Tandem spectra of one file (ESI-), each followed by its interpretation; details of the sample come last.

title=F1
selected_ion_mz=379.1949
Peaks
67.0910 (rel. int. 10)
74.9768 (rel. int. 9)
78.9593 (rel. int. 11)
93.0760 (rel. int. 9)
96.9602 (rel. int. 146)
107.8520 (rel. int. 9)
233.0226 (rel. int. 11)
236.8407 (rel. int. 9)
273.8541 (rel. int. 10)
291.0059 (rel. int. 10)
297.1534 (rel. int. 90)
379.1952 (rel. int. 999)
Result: Candidate ion formulas, none certain: C21H31O4S- 0.31. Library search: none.

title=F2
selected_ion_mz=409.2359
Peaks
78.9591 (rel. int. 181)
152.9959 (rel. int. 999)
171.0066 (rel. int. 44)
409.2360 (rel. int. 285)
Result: Likely the lipid LPA 16:0 (C19H39O7P, [M-H]-). Estimated probability 0.84.
Peaks:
- 78.9591 O3P-
- 152.9959 C3H6O5P-
- 171.0066 C3H8O6P-
- 409.2360 C19H38O7P- (precursor)

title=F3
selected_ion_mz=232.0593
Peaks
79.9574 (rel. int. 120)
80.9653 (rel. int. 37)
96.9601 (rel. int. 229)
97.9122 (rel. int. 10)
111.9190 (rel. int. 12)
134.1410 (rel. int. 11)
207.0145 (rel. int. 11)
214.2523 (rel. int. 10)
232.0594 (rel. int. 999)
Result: Reads as inorganic or metal-containing ion. Estimated probability 0.80.

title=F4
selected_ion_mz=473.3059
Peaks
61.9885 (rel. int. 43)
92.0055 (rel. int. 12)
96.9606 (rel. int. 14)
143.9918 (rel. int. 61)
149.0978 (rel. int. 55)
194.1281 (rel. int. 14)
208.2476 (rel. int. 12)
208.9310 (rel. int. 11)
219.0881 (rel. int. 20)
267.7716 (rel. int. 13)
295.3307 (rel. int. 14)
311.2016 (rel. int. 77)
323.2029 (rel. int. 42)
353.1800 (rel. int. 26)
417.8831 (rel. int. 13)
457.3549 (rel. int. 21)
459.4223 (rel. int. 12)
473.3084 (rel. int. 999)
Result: Best ion formula, uncertain: C32H41O3-.

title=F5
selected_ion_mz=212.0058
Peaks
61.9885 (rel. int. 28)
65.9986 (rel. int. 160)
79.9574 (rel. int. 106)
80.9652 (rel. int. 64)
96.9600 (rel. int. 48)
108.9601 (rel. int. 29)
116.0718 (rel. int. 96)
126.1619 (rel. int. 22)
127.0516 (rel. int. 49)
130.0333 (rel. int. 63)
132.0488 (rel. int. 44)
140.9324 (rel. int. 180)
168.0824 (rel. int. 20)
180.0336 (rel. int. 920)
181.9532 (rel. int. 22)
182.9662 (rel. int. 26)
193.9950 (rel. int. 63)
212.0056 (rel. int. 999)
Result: Ion C5H10NO4S2-, likely [M-H]- of C5H11NO4S2; structure open. Estimated probability 0.89.
Peaks:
- 65.9986 C3NO-
- 80.9652 HO3S-
- 96.9600 HO4S-
- 116.0718 C5H10NO2- (loss of O2S2)
- 130.0333 C5H8NOS- (loss of H2O3S)
- 132.0488 C5H10NOS- (loss of SO3)
- 140.9324 CHO4S2- (loss of C4H9N)
- 180.0336 C5H10NO4S- (loss of S)
- 193.9950 C5H8NO3S2- (loss of H2O)
- 212.0056 C5H10NO4S2- (precursor)

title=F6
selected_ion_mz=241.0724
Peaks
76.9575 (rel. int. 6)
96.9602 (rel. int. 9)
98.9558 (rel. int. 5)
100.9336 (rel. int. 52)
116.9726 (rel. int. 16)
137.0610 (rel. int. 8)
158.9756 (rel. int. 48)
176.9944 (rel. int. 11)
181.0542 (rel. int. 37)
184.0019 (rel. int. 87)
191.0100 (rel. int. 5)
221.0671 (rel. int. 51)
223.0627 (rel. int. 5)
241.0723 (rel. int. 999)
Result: Mass differences fit HF to 221.0671. No formula scored well. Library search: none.

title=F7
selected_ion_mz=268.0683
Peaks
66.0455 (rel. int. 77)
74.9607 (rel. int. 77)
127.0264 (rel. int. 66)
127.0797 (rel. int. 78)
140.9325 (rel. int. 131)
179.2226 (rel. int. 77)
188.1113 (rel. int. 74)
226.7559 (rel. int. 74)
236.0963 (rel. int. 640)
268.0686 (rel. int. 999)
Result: Mass differences fit SO3 to 188.1113. Candidate ion formulas, none certain: C9H18NO4S2- 0.57. Top candidate: [M-H]- of C9H19NO4S2. Under C9H18NO4S2-: fragment formulas: 236.0963 C9H18NO4S-, 188.1113 C9H18NOS-, 140.9325 CHO4S2-. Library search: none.

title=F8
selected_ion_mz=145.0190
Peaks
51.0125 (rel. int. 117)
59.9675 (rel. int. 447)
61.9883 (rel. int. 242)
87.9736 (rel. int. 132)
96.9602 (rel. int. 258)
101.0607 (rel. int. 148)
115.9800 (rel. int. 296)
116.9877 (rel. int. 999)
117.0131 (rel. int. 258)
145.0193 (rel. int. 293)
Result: Mass differences fit C2H4 to 116.9877. No formula scored well. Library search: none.

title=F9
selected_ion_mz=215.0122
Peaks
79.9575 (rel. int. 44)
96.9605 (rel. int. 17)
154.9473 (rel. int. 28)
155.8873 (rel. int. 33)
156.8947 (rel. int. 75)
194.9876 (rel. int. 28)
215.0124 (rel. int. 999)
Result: Reads as inorganic or metal-containing ion. Estimated probability 0.65.

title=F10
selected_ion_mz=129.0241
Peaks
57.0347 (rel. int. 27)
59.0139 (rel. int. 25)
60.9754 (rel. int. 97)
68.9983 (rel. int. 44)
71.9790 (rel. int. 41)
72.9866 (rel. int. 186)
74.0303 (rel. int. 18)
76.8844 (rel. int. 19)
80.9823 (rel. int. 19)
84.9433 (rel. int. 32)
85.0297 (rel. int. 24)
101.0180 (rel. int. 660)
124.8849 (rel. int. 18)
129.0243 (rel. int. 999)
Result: Ion C3H5N4S-, likely [M-H]- of C3H6N4S; structure open.

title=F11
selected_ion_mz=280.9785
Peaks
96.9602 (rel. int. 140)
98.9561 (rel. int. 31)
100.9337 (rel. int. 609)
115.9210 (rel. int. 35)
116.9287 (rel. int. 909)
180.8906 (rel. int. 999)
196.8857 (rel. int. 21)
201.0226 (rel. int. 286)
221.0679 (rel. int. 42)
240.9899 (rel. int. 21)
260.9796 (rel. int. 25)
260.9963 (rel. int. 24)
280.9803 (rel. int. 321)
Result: Reads as inorganic or metal-containing ion. Estimated probability 0.65.

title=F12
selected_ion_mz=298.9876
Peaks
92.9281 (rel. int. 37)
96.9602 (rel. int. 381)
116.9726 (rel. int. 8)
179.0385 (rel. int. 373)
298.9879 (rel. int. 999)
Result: Ion C6H12NaO8S2-, likely [M+Na-2H]- of C6H14O8S2; structure open. Another ion of the same compound would help confirm this. Estimated probability 0.80.
Peaks:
- 96.9602 HO4S-
- 298.9879 C6H12NaO8S2- (precursor)

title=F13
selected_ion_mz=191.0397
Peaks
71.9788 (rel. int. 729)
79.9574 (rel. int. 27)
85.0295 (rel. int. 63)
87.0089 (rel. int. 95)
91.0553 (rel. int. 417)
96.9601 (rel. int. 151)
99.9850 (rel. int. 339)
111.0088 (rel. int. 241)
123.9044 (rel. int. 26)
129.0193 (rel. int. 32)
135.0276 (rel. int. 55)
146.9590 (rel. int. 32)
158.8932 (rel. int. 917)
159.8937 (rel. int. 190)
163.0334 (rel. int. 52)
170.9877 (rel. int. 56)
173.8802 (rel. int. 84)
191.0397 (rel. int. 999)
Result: Reads as inorganic or metal-containing ion. Estimated probability 0.65.

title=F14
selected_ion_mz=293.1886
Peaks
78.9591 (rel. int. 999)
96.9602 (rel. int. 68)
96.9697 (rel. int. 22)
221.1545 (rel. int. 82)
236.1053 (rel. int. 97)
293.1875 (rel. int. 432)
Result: Ion C14H30O4P-, likely [M-H]- of C14H31O4P; structure open. Class: Organic phosphoric acids and derivatives. Estimated probability 0.80.
Structure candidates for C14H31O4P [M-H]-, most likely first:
- tetradecyl dihydrogen phosphate, CCCCCCCCCCCCCCOP(=O)(O)O: 0.30
- 2-hexyloctyl dihydrogen phosphate, CCCCCCC(CCCCCC)COP(=O)(O)O: 0.04
- 2-butyldecyl dihydrogen phosphate, CCCCCCCCC(CCCC)COP(=O)(O)O: 0.04
- tetradecan-7-yl dihydrogen phosphate, CCCCCCCC(CCCCCC)OP(=O)(O)O: 0.04
- tetradecan-6-yl dihydrogen phosphate, CCCCCCCCC(CCCCC)OP(=O)(O)O: 0.03
- not listed: 0.55
Peaks:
- 78.9591 O3P-
- 293.1875 C14H30O4P- (precursor)

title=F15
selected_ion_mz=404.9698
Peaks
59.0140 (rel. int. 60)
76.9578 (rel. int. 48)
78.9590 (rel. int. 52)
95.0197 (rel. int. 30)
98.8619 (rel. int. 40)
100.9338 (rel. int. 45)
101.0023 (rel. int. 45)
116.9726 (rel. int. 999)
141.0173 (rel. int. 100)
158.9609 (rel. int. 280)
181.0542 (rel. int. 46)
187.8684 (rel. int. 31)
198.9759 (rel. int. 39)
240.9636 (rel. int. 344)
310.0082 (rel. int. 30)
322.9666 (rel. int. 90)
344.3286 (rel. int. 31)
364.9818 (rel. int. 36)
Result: Reads as inorganic or metal-containing ion. Estimated probability 0.65.

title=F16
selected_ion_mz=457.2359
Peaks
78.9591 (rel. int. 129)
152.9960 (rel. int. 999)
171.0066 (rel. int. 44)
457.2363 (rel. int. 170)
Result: Tentatively the lipid LPA 20:4 (C23H39O7P, [M-H]-). Estimated probability 0.60.
Peaks:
- 78.9591 O3P-
- 152.9960 C3H6O5P-
- 171.0066 C3H8O6P-
- 457.2363 C23H38O7P- (precursor)

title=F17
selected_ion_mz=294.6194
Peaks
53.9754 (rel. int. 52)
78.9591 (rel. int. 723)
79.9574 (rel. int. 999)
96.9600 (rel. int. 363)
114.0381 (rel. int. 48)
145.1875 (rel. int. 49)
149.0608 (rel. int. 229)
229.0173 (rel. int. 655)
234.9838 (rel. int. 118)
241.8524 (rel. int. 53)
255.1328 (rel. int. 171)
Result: Reads as inorganic or metal-containing ion. Estimated probability 0.65.

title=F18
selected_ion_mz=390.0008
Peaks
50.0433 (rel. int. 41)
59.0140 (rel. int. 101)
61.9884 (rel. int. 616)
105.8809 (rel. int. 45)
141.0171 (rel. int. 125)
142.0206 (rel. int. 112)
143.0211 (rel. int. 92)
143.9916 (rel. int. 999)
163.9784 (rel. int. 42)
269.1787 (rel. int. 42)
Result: Reads as salt cluster ion (C8H12NO11Na4-). Estimated probability 0.96.

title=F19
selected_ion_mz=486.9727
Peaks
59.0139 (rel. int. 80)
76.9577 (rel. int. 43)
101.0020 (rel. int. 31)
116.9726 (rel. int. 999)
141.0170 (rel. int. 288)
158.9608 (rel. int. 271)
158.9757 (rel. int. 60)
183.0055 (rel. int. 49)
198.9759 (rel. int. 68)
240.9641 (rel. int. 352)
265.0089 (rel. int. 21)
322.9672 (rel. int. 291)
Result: Reads as inorganic or metal-containing ion. Estimated probability 0.80.

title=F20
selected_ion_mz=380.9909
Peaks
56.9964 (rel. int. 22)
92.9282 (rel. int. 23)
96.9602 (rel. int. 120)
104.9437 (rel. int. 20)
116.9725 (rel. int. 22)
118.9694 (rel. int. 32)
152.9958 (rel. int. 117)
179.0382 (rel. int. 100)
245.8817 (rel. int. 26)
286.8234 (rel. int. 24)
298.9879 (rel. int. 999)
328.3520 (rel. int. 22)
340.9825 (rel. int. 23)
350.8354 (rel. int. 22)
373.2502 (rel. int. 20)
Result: Reads as inorganic or metal-containing ion. Estimated probability 0.65.

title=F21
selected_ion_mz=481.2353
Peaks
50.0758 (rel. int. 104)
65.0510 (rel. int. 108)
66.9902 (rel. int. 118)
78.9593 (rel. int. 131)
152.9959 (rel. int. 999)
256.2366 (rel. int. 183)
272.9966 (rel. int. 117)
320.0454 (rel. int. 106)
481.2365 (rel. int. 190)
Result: Tentatively the lipid LPA 22:6 (C25H39O7P, [M-H]-). Estimated probability 0.57.
Peaks:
- 78.9593 O3P-
- 152.9959 C3H6O5P-
- 481.2365 C25H38O7P- (precursor)

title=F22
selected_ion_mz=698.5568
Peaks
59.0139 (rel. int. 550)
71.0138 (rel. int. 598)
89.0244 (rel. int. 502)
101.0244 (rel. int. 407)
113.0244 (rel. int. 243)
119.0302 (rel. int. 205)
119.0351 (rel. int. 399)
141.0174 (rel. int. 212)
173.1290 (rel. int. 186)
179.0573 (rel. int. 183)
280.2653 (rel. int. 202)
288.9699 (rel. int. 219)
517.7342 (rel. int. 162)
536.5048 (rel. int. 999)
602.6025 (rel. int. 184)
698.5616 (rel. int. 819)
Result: Likely the lipid HexCer 34:1;O2 (C40H77NO8, [M-H]-). Estimated probability 0.88.
Peaks:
- 59.0139 C2H3O2-
- 71.0138 C3H3O2-
- 89.0244 C3H5O3-
- 101.0244 C4H5O3-
- 113.0244 C5H5O3-
- 119.0351 C4H7O4-
- 280.2653 C18H34NO-
- 536.5048 C34H66NO3-
- 698.5616 C40H76NO8- (precursor)

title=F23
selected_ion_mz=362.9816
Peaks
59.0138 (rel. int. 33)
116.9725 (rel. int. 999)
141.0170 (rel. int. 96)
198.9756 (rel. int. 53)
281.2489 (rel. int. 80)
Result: Reads as salt cluster ion (C8H12O8ClNa4-). Estimated probability 0.97.

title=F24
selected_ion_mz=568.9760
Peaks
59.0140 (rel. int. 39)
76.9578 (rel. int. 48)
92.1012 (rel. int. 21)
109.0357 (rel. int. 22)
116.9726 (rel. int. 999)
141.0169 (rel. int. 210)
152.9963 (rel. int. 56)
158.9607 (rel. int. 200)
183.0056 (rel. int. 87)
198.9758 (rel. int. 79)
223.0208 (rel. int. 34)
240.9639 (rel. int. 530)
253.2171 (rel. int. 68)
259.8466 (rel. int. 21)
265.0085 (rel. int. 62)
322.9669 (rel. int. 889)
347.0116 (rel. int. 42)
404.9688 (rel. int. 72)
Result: Reads as inorganic or metal-containing ion. Estimated probability 0.80.

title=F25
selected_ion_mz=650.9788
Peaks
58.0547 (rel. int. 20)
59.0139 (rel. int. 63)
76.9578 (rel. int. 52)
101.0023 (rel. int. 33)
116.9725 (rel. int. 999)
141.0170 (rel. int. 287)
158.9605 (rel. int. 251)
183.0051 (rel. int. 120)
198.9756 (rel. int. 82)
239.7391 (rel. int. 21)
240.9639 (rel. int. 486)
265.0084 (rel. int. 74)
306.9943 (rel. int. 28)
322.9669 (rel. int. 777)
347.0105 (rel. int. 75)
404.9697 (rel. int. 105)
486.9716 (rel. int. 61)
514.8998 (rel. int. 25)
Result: Reads as inorganic or metal-containing ion. Estimated probability 0.65.
